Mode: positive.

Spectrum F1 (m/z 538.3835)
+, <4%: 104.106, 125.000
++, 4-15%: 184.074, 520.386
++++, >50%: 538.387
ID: Likely formula C27H56NO7P ([M+H]+, ion C27H57NO7P+). Likely class: Glycerophospholipids. Eluted at 2.7 min.
Fragment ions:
- m/z 538.387 C27H57NO7P+ (precursor)
- m/z 184.074 C5H15NO4P+
- m/z 125.000 C2H6O4P+

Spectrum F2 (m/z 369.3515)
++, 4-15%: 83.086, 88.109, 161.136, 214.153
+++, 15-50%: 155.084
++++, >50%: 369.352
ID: Best ion formula, uncertain: C27H45+. Possibly formed in the source. Eluted at 2.8 min.

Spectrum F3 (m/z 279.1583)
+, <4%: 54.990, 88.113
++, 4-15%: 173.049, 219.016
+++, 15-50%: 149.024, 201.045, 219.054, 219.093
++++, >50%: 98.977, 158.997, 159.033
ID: Reads as calcium adduct ion (CaC10H27N2O4+). Eluted at 2.8 min.

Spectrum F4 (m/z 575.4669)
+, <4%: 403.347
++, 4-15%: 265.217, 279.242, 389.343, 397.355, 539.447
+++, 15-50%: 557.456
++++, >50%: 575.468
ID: Best ion formula, uncertain: C36H63O5+. Another ion of the same compound would help confirm this. Eluted at 2.6 min.

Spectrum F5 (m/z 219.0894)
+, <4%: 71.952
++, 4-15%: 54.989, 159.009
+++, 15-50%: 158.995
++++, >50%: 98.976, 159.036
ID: Reads as metal adduct ion. Eluted at 2.8 min.

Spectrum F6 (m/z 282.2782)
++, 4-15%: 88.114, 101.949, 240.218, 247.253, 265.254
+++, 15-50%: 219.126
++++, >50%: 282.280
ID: Best ion formula, uncertain: C18H36NO+. Eluted at 2.7 min.

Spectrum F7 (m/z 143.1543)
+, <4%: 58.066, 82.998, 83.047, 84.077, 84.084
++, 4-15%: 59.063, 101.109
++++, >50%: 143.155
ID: Likely formula C8H18N2 ([M+H]+, ion C8H19N2+). Eluted at 2.6 min.

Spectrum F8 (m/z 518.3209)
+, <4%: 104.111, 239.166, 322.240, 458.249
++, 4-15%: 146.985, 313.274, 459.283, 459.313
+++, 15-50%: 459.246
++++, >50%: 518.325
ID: The ion is C24H50NNaO7P+. Eluted at 2.2 min.

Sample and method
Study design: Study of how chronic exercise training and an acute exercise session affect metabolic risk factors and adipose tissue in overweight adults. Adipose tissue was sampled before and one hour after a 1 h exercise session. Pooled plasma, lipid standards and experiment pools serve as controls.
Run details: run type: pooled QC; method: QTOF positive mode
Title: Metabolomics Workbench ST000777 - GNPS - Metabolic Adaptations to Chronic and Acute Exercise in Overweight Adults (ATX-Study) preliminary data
